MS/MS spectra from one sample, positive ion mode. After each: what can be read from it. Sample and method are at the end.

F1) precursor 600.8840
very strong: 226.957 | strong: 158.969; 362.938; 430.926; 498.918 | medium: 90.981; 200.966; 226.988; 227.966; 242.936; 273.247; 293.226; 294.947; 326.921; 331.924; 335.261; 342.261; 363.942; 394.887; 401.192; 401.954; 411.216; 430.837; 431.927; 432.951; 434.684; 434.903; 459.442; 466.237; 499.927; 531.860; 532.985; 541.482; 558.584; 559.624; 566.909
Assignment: Reads as inorganic or metal-containing ion. RT 12.8 min.

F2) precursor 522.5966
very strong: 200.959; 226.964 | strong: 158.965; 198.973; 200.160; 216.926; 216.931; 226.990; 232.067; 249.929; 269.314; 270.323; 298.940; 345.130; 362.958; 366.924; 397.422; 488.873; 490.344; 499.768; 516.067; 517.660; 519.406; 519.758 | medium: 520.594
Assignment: Tentative composition C36H76N+. RT 12.8 min.

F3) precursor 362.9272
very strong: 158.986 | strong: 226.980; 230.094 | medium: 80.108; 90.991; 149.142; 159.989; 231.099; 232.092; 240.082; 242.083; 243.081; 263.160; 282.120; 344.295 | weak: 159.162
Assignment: Reads as inorganic or metal-containing ion. This scan alone may not settle the call. RT 13.0 min.

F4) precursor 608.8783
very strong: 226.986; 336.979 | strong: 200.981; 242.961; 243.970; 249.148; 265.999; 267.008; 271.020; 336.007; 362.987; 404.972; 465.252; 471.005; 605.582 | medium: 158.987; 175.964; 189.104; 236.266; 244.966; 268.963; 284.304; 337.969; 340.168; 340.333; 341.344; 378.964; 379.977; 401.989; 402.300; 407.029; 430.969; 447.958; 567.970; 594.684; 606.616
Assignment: Reads as inorganic or metal-containing ion. This scan alone may not settle the call. RT 13.0 min.

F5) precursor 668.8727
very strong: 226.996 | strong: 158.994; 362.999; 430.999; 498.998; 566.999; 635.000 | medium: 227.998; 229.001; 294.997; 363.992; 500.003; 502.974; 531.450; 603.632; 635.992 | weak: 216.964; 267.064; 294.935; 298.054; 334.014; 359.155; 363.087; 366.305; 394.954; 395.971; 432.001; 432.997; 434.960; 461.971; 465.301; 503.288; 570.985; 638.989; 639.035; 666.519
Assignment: Reads as inorganic or metal-containing ion. This scan alone may not settle the call. RT 13.0 min.

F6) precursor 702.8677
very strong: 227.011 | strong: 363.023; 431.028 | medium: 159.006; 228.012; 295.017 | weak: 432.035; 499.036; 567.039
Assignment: Probably not a sample metabolite as such: salt cluster ion, C10H6O16F6Na9+. This scan alone may not settle the call. RT 13.2 min.

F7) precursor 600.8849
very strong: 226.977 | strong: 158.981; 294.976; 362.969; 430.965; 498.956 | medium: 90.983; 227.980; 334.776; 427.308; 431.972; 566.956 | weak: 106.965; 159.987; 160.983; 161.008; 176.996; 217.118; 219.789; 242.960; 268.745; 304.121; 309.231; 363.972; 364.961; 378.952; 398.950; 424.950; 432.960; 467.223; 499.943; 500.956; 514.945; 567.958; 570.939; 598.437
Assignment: Reads as inorganic or metal-containing ion. This scan alone may not settle the call. RT 13.2 min.

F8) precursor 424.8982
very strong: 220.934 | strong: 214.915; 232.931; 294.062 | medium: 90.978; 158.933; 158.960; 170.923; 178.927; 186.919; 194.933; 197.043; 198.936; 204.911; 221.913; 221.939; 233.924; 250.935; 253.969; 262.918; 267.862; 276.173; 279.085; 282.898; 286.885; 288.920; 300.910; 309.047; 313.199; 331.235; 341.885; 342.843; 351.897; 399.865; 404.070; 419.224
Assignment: Reads as inorganic or metal-containing ion. This scan alone may not settle the call. RT 13.3 min.

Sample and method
Species named by the depositors: Scleractinia
MS platform: maXis
Preparation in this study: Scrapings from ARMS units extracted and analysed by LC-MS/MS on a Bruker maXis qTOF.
Setting: coral reef with pH gradient, Papua New Guinea
Method: maXis qTOF LC-MS
Material: ARMS unit scrapings
Dataset: Papua New Guinea pH gradient ARMS
